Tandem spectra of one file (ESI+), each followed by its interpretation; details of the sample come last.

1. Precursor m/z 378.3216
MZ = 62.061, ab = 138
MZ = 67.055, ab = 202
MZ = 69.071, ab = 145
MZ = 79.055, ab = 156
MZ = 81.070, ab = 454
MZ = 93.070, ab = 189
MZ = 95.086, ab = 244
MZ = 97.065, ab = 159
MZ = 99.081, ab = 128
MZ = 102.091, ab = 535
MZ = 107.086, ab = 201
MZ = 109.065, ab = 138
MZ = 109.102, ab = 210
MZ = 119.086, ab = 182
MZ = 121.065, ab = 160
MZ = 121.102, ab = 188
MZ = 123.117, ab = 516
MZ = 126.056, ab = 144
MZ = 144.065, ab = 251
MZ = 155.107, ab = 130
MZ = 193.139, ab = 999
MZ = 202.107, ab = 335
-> Ion formula probably C20H44NO5+. A better scan would help confirm this. Confidence 0.75. It comes off at 183 s.
Peak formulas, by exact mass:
- 67.055: C5H7+
- 69.071: C5H9+
- 79.055: C6H7+
- 81.070: C6H9+
- 93.070: C7H9+
- 95.086: C7H11+
- 97.065: C6H9O+
- 99.081: C6H11O+
- 107.086: C8H11+
- 109.065: C7H9O+
- 109.102: C8H13+
- 119.086: C9H11+
- 121.065: C8H9O+
- 121.102: C9H13+
- 123.117: C9H15+
- 155.107: C9H15O2+

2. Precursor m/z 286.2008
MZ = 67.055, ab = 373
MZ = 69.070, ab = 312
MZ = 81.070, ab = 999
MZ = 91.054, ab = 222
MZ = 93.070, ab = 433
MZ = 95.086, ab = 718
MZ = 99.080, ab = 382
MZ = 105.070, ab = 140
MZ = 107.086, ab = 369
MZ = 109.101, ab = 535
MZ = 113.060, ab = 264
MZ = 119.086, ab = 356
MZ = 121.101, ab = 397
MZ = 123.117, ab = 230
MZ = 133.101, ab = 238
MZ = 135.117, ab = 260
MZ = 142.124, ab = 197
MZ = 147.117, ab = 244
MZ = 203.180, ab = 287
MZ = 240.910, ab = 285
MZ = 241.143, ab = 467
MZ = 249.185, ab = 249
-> Ion formula probably C15H28NO4+. A better scan would help confirm this. Confidence 0.84. It comes off at 183 s.
Peak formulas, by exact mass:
- 67.055: C5H7+
- 69.070: C5H9+
- 81.070: C6H9+
- 91.054: C7H7+
- 93.070: C7H9+
- 95.086: C7H11+
- 99.080: C6H11O+
- 105.070: C8H9+
- 107.086: C8H11+
- 109.101: C8H13+
- 113.060: C6H9O2+
- 119.086: C9H11+
- 121.101: C9H13+
- 123.117: C9H15+
- 133.101: C10H13+
- 135.117: C10H15+
- 142.124: C8H16NO+
- 147.117: C11H15+
- 241.143: C13H21O4+ (C2H7N lost)

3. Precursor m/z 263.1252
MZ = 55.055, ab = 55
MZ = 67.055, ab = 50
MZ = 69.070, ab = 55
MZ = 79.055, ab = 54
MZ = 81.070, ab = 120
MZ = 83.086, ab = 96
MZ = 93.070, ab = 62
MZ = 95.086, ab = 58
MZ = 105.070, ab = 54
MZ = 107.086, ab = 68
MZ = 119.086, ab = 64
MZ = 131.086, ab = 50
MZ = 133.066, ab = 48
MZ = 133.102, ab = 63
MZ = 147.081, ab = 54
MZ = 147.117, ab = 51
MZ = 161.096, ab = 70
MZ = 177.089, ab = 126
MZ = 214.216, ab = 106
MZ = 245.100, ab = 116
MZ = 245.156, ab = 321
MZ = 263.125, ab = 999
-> Ion formula probably C13H20NaO4+. A better scan would help confirm this. Confidence 0.81. It comes off at 184 s.
Peak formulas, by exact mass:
- 55.055: C4H7+
- 67.055: C5H7+
- 69.070: C5H9+
- 79.055: C6H7+
- 81.070: C6H9+
- 83.086: C6H11+
- 93.070: C7H9+
- 95.086: C7H11+
- 105.070: C8H9+
- 107.086: C8H11+
- 119.086: C9H11+
- 131.086: C10H11+
- 133.066: C9H9O+
- 133.102: C10H13+
- 147.081: C10H11O+
- 147.117: C11H15+
- 161.096: C11H13O+
- 177.089: C9H14NaO2+ (C4H6O2 lost)
- 263.125: precursor

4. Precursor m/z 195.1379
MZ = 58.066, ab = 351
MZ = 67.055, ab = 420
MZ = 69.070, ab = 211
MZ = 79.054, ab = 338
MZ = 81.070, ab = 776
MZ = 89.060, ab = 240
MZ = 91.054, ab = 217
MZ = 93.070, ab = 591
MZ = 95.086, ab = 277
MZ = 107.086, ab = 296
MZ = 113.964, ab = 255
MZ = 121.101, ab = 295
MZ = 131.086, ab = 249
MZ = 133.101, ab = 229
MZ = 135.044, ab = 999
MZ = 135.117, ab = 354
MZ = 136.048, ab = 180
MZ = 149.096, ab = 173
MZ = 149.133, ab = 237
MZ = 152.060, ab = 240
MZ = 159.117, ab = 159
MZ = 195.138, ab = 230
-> Ion formula C12H19O2+; adduct and structure open. Confidence 1.00. It comes off at 184 s.
Peak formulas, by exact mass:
- 67.055: C5H7+
- 69.070: C5H9+
- 79.054: C6H7+
- 81.070: C6H9+
- 91.054: C7H7+
- 93.070: C7H9+
- 95.086: C7H11+
- 107.086: C8H11+ (C4H8O2 lost)
- 121.101: C9H13+ (C3H6O2 lost)
- 131.086: C10H11+ (C2H8O2 lost)
- 133.101: C10H13+ (C2H6O2 lost)
- 135.117: C10H15+ (C2H4O2 lost)
- 149.096: C10H13O+ (C2H6O lost)
- 149.133: C11H17+ (CH2O2 lost)
- 159.117: C12H15+ (2 H2O lost)
- 195.138: precursor

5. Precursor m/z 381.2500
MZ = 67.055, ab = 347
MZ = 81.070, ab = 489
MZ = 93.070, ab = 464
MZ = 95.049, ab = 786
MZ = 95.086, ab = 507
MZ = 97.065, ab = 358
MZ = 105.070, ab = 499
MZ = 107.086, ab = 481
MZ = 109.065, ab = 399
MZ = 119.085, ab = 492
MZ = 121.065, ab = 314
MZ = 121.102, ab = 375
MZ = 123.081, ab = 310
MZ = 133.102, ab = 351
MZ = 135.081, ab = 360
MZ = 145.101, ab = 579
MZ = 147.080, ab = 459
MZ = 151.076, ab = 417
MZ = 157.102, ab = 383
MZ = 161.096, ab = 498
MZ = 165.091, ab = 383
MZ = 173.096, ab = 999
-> Fragments with one fitting formula: 157.102 C12H13+, 145.101 C11H13+, 133.102 C10H13+, 123.081 C8H11O+, 121.102 C9H13+, 119.085 C9H11+, 107.086 C8H11+, 105.070 C8H9+, 95.086 C7H11+, 93.070 C7H9+, 81.070 C6H9+, 67.055 C5H7+. Ranked ion formulas (unconfirmed): C18H37O8+ (score 0.38, explains 100%). It comes off at 189 s.

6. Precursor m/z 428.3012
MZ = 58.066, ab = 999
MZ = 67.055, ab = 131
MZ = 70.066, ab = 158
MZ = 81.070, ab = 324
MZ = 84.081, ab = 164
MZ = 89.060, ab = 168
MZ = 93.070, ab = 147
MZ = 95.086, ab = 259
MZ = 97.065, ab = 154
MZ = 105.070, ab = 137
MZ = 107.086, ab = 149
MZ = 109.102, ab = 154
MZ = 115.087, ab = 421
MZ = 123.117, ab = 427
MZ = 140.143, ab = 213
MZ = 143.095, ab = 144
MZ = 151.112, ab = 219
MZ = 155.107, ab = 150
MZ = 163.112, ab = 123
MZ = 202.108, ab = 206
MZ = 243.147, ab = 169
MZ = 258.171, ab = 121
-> Ion formula C23H42NO6+; adduct and structure open. A better scan would help confirm this. Confidence 0.94. It comes off at 189 s.
Peak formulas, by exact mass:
- 67.055: C5H7+
- 81.070: C6H9+
- 93.070: C7H9+
- 95.086: C7H11+
- 97.065: C6H9O+
- 105.070: C8H9+
- 107.086: C8H11+
- 109.102: C8H13+
- 123.117: C9H15+
- 151.112: C10H15O+
- 155.107: C9H15O2+
- 163.112: C11H15O+
- 202.108: C9H16NO4+
- 258.171: C13H24NO4+

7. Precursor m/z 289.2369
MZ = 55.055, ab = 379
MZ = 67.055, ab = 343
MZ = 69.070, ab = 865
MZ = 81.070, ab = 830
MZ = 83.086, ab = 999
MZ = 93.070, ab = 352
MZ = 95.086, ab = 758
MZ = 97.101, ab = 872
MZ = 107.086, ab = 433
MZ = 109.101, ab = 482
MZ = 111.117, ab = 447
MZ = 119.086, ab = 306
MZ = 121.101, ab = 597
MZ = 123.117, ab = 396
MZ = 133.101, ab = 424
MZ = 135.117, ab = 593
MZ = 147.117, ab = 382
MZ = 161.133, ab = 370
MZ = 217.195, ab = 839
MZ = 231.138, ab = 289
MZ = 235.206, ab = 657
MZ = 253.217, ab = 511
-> C16H33O4+; most likely C16H32O4 as [M+H]+. No structure assigned. Confidence 1.00. It comes off at 191 s.
Peak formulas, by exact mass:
- 55.055: C4H7+
- 67.055: C5H7+
- 69.070: C5H9+
- 81.070: C6H9+
- 83.086: C6H11+
- 93.070: C7H9+
- 95.086: C7H11+
- 97.101: C7H13+
- 107.086: C8H11+
- 109.101: C8H13+
- 111.117: C8H15+
- 119.086: C9H11+
- 121.101: C9H13+
- 123.117: C9H15+
- 133.101: C10H13+
- 135.117: C10H15+
- 147.117: C11H15+
- 217.195: C16H25+ (H8O4 lost)
- 235.206: C16H27O+ (3 H2O lost)
- 253.217: C16H29O2+ (2 H2O lost)
Possible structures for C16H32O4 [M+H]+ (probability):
- 10,16-dihydroxyhexadecanoic acid, O=C(O)CCCCCCCCC(O)CCCCCCO, p=13%
- 9,16-dihydroxy-palmitic acid, O=C(O)CCCCCCCC(O)CCCCCCCO, p=5%
- 11,16-dihydroxyhexadecanoic acid, O=C(O)CCCCCCCCCC(O)CCCCCO, p=3%
- not listed, p=79%

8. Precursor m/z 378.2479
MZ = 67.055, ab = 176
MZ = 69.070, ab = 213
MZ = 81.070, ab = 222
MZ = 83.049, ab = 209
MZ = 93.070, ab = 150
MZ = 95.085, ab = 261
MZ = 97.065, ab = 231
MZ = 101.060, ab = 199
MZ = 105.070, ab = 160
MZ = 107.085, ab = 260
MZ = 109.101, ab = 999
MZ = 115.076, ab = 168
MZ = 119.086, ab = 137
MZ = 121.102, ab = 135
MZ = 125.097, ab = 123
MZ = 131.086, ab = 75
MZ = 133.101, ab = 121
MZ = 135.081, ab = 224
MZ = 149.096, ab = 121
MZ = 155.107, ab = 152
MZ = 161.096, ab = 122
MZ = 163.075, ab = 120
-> C18H36NO7+; most likely C18H32O7 as [M+NH4]+. No structure assigned. A better scan would help confirm this. Confidence 0.91. It comes off at 192 s.
Peak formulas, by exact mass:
- 67.055: C5H7+
- 69.070: C5H9+
- 81.070: C6H9+
- 83.049: C5H7O+
- 93.070: C7H9+
- 95.085: C7H11+
- 97.065: C6H9O+
- 101.060: C5H9O2+
- 105.070: C8H9+
- 107.085: C8H11+
- 109.101: C8H13+
- 115.076: C6H11O2+
- 119.086: C9H11+
- 121.102: C9H13+
- 125.097: C8H13O+
- 131.086: C10H11+
- 133.101: C10H13+
- 135.081: C9H11O+
- 149.096: C10H13O+
- 155.107: C9H15O2+
- 161.096: C11H13O+
- 163.075: C10H11O2+

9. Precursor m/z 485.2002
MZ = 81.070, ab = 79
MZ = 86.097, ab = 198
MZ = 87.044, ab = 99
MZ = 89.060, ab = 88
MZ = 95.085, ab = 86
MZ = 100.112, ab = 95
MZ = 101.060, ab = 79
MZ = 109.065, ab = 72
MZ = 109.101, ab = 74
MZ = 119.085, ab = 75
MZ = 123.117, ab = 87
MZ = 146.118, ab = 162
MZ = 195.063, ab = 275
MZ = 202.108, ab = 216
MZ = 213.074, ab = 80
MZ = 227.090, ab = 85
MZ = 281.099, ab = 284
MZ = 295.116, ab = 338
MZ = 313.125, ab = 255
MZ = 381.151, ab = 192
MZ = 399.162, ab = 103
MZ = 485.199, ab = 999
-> Fragments with one fitting formula: 123.117 C9H15+, 119.085 C9H11+, 109.101 C8H13+, 100.112 C6H14N+, 95.085 C7H11+, 89.060 C4H9O2+, 87.044 C4H7O2+, 86.097 C5H12N+, 81.070 C6H9+. Possible markers: 89.060 (polyethylene glycol unit), 86.097 (leucine or isoleucine immonium). It comes off at 192 s.

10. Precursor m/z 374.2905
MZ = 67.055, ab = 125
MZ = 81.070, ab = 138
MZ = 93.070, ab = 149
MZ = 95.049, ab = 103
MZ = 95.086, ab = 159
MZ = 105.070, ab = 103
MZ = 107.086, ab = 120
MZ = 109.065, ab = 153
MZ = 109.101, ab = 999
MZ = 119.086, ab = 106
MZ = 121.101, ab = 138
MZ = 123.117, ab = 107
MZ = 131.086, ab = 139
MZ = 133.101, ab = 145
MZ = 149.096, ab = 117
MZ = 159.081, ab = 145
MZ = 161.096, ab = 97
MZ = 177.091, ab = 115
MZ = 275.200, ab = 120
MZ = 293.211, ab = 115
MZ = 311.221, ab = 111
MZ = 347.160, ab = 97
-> Ion formula probably C20H40NO5+. Confidence 0.86. It comes off at 192 s.
Peak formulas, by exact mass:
- 67.055: C5H7+
- 81.070: C6H9+
- 93.070: C7H9+
- 95.049: C6H7O+
- 95.086: C7H11+
- 105.070: C8H9+
- 107.086: C8H11+
- 109.065: C7H9O+
- 109.101: C8H13+
- 119.086: C9H11+
- 121.101: C9H13+
- 123.117: C9H15+
- 131.086: C10H11+
- 133.101: C10H13+
- 149.096: C10H13O+
- 159.081: C11H11O+
- 161.096: C11H13O+
- 177.091: C11H13O2+
- 275.200: C18H27O2+ (C2H13NO3 lost)
- 293.211: C18H29O3+ (C2H11NO2 lost)
- 311.221: C18H31O4+ (C2H9NO lost)
Possible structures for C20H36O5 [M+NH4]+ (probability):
- PGF1alpha (LMFA03010137), CCCCCC(O)C=CC1C(O)CC(O)C1CCCCCCC(=O)O, p=11%
- not listed, p=89%

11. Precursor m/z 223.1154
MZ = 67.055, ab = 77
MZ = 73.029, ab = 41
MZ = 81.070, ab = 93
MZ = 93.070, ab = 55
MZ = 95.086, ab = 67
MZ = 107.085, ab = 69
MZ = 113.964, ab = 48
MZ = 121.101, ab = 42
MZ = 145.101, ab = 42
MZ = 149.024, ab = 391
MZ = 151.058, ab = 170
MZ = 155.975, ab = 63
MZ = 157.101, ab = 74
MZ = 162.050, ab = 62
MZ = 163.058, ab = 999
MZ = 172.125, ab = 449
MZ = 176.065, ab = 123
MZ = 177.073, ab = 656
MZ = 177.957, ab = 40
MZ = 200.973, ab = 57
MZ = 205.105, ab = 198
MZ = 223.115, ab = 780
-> C13H19OS+; most likely C13H18OS as [M+H]+. No structure assigned. Confidence 0.88. It comes off at 193 s.
Peak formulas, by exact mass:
- 67.055: C5H7+
- 81.070: C6H9+
- 93.070: C7H9+
- 95.086: C7H11+
- 107.085: C8H11+
- 121.101: C9H13+
- 145.101: C11H13+ (C2H6OS lost)
- 151.058: C9H11S+ (C4H8O lost)
- 157.101: C12H13+ (CH6OS lost)
- 163.058: C10H11S+ (C3H8O lost)
- 172.125: C13H16+•
- 176.065: C11H12S+•
- 177.073: C11H13S+ (C2H6O lost)
- 205.105: C13H17S+ (H2O lost)
- 223.115: precursor

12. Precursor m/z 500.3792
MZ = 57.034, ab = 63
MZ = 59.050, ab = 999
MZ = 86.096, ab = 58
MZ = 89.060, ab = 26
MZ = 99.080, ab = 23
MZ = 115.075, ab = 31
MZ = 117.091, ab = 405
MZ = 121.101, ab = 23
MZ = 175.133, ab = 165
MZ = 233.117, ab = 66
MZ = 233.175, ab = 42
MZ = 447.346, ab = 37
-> [M+NH4]+ of C24H50O9, probably PPG (8), CC(O)COC(C)COC(C)COC(C)COC(C)COC(C)COC(C)COC(C)CO. Confidence 0.72. It comes off at 194 s.
Peak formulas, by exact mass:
- 57.034: C3H5O+
- 59.050: C3H7O+
- 117.091: C6H13O2+
- 175.133: C9H19O3+
- 233.117: C14H17O3+
- 233.175: C12H25O4+
Possible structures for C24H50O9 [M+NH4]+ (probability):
- PPG (8), CC(O)COC(C)COC(C)COC(C)COC(C)COC(C)COC(C)COC(C)CO, p=72%
- CC(O)COC(C)COC(C)COC(C)COCC(C)OCC(C)OCC(C)OCC(C)O, p=6%
- not listed, p=22%

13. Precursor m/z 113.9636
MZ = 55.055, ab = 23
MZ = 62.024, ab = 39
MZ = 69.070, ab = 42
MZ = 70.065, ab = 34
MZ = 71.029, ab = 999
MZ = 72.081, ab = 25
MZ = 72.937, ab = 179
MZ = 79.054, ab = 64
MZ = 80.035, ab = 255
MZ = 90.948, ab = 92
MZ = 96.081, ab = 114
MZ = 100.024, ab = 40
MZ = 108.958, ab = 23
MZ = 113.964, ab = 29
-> Unassigned. It comes off at 195 s.

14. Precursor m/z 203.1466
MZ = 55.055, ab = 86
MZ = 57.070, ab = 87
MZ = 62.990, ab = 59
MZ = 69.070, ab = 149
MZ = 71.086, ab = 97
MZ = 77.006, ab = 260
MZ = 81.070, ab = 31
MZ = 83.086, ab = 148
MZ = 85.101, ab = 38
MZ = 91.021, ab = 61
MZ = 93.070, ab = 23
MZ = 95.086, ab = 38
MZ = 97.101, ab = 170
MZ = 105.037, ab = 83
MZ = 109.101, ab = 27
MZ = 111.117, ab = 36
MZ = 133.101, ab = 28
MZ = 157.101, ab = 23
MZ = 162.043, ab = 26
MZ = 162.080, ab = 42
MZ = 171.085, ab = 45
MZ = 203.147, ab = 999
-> C11H23OS+; most likely C11H22OS as [M+H]+. No structure assigned. Confidence 0.74. It comes off at 196 s.
Peak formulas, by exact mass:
- 55.055: C4H7+
- 57.070: C4H9+
- 62.990: CH3OS+
- 69.070: C5H9+
- 71.086: C5H11+
- 77.006: C2H5OS+
- 81.070: C6H9+
- 83.086: C6H11+
- 85.101: C6H13+
- 91.021: C3H7OS+
- 93.070: C7H9+
- 95.086: C7H11+
- 97.101: C7H13+
- 105.037: C4H9OS+ (C7H14 lost)
- 109.101: C8H13+ (C3H10OS lost)
- 111.117: C8H15+ (C3H8OS lost)
- 203.147: precursor

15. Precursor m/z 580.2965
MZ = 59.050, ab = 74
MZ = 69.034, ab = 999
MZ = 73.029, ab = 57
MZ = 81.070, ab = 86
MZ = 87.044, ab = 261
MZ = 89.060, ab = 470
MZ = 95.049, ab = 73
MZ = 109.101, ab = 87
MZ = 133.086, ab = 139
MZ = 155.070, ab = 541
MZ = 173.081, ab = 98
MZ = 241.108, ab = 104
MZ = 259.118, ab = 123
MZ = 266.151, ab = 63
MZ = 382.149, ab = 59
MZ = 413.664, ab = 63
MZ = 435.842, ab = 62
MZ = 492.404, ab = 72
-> Fragments with one fitting formula: 133.086 C6H13O3+, 109.101 C8H13+, 89.060 C4H9O2+, 87.044 C4H7O2+, 81.070 C6H9+, 73.029 C3H5O2+, 69.034 C4H5O+, 59.050 C3H7O+. Possible markers: 89.060 (polyethylene glycol unit). Ranked ion formulas (unconfirmed): C26H46NO13+ (score 0.36, explains 89%). It comes off at 197 s.

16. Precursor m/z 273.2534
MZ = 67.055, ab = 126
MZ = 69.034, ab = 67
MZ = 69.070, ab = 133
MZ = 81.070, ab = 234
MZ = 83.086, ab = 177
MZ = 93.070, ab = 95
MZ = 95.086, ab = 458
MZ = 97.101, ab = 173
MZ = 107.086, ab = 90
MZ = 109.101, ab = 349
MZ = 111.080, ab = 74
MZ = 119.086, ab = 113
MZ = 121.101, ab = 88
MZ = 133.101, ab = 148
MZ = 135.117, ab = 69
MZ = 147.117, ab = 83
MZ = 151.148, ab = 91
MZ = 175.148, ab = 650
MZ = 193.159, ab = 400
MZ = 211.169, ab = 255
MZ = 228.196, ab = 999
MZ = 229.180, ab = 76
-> Ion formula probably C15H33N2O2+. This spectrum alone may not be enough to confirm it. Confidence 0.54. It comes off at 198 s.
Peak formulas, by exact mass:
- 67.055: C5H7+
- 69.034: C4H5O+
- 69.070: C5H9+
- 81.070: C6H9+
- 83.086: C6H11+
- 93.070: C7H9+
- 95.086: C7H11+
- 97.101: C7H13+
- 107.086: C8H11+
- 109.101: C8H13+
- 111.080: C7H11O+
- 119.086: C9H11+
- 121.101: C9H13+
- 133.101: C10H13+
- 135.117: C10H15+
- 147.117: C11H15+
- 228.196: C13H26NO2+ (C2H7N lost)

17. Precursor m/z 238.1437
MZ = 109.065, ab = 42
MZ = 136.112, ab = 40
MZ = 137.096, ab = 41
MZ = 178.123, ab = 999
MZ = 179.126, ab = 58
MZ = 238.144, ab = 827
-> C13H20NO3+; most likely C13H19NO3 as [M+H]+. No structure assigned. Confidence 0.85. It comes off at 199 s.
Peak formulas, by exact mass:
- 109.065: C7H9O+
- 137.096: C9H13O+
- 178.123: C11H16NO+ (C2H4O2 lost)
- 238.144: precursor

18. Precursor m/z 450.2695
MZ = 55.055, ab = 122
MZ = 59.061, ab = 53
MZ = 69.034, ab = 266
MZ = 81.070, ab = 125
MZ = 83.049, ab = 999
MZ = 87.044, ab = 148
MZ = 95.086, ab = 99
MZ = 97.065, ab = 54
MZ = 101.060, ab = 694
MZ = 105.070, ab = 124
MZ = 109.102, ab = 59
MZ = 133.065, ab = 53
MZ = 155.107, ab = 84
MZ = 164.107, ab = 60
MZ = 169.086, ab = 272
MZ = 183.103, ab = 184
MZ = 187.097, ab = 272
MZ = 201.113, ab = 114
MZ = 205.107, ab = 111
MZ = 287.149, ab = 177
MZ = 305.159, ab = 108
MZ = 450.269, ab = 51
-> C21H40NO9+; most likely C21H36O9 as [M+NH4]+. No structure assigned. Confidence 0.86. It comes off at 199 s.
Peak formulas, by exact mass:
- 55.055: C4H7+
- 69.034: C4H5O+
- 81.070: C6H9+
- 83.049: C5H7O+
- 87.044: C4H7O2+
- 95.086: C7H11+
- 97.065: C6H9O+
- 101.060: C5H9O2+
- 105.070: C8H9+
- 109.102: C8H13+
- 133.065: C9H9O+
- 155.107: C9H15O2+
- 164.107: C10H14NO+
- 169.086: C9H13O3+
- 183.103: C10H15O3+
- 187.097: C9H15O4+
- 201.113: C10H17O4+
- 205.107: C9H17O5+
- 287.149: C14H23O6+
- 305.159: C14H25O7+
- 450.269: precursor

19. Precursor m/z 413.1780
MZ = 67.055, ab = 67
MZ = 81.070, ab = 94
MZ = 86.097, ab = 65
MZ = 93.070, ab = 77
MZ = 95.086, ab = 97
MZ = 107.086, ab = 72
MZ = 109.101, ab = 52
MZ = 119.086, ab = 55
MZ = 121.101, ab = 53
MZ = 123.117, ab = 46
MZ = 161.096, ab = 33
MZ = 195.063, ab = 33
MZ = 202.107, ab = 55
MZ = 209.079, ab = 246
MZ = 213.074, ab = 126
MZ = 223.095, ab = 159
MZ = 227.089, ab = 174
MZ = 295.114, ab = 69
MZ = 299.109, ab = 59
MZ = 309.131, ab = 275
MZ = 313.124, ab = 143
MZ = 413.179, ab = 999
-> Fragments with one fitting formula: 123.117 C9H15+, 121.101 C9H13+, 119.086 C9H11+, 109.101 C8H13+, 107.086 C8H11+, 95.086 C7H11+, 93.070 C7H9+, 86.097 C5H12N+, 81.070 C6H9+, 67.055 C5H7+. Possible markers: 86.097 (leucine or isoleucine immonium). It comes off at 200 s.

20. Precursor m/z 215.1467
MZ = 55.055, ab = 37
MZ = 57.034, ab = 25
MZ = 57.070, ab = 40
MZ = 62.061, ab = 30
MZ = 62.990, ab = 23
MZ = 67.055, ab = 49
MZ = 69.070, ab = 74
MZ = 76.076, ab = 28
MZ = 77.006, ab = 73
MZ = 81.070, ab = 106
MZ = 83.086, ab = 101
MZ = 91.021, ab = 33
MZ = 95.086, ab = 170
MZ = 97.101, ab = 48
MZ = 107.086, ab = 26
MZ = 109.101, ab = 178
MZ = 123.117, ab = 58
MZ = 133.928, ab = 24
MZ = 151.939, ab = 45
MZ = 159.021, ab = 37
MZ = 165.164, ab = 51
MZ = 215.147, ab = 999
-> Ion formula probably C12H23OS+. Confidence 0.65. It comes off at 200 s.
Peak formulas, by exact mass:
- 55.055: C4H7+
- 57.034: C3H5O+
- 57.070: C4H9+
- 62.990: CH3OS+
- 67.055: C5H7+
- 69.070: C5H9+
- 77.006: C2H5OS+
- 81.070: C6H9+
- 83.086: C6H11+
- 91.021: C3H7OS+
- 95.086: C7H11+
- 97.101: C7H13+
- 107.086: C8H11+
- 109.101: C8H13+
- 123.117: C9H15+ (C3H8OS lost)
- 165.164: C12H21+ (H2OS lost)
- 215.147: precursor

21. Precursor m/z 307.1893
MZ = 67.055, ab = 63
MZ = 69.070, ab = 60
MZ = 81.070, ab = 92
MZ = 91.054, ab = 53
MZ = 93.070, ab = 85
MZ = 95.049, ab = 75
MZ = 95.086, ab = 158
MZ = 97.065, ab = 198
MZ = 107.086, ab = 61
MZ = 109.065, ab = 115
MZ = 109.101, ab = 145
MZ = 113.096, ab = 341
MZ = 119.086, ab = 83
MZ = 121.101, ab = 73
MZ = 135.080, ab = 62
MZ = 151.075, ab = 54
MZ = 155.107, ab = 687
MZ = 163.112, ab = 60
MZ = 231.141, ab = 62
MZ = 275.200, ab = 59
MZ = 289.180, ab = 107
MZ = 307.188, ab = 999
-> Mass differences fit H2O to 289.180. Ranked ion formulas (unconfirmed): C18H27O4+ (score 0.88, explains 96%). If C18H27O4+: peaks explained: 289.180 C18H25O3+, 163.112 C11H15O+, 155.107 C9H15O2+, 151.075 C9H11O2+, 135.080 C9H11O+, 121.101 C9H13+, 119.086 C9H11+, 113.096 C7H13O+, 109.101 C8H13+, 109.065 C7H9O+, 107.086 C8H11+, 97.065 C6H9O+, 95.086 C7H11+, 95.049 C6H7O+, 93.070 C7H9+, 91.054 C7H7+, 81.070 C6H9+, 69.070 C5H9+, 67.055 C5H7+. It comes off at 201 s.

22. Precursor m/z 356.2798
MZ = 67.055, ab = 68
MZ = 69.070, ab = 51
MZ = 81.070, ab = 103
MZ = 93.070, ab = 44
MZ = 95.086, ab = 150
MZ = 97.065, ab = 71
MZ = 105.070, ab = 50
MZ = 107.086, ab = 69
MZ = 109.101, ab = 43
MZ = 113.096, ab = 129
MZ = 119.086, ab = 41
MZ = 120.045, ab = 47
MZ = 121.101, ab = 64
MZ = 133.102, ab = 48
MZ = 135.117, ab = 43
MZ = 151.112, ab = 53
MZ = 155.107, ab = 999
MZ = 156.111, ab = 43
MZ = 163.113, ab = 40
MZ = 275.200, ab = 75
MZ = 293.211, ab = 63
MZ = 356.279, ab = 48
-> C20H38NO4+; most likely C20H34O4 as [M+NH4]+. No structure assigned. Confidence 0.75. It comes off at 202 s.
Peak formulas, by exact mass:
- 67.055: C5H7+
- 69.070: C5H9+
- 81.070: C6H9+
- 93.070: C7H9+
- 95.086: C7H11+
- 97.065: C6H9O+
- 105.070: C8H9+
- 107.086: C8H11+
- 109.101: C8H13+
- 113.096: C7H13O+
- 119.086: C9H11+
- 121.101: C9H13+
- 133.102: C10H13+
- 135.117: C10H15+
- 151.112: C10H15O+
- 155.107: C9H15O2+
- 163.113: C11H15O+
- 275.200: C18H27O2+ (C2H11NO2 lost)
- 293.211: C18H29O3+ (C2H9NO lost)
- 356.279: precursor

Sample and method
Source given for the study: environmental samples
Mass spectrometer: Q Exactive
Study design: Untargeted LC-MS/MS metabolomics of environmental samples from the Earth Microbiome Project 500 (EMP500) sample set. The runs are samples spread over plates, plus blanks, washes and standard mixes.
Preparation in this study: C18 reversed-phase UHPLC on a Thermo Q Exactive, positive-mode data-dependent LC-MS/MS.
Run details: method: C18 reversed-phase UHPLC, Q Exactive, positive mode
Dataset: EMP 500 Metabolomics
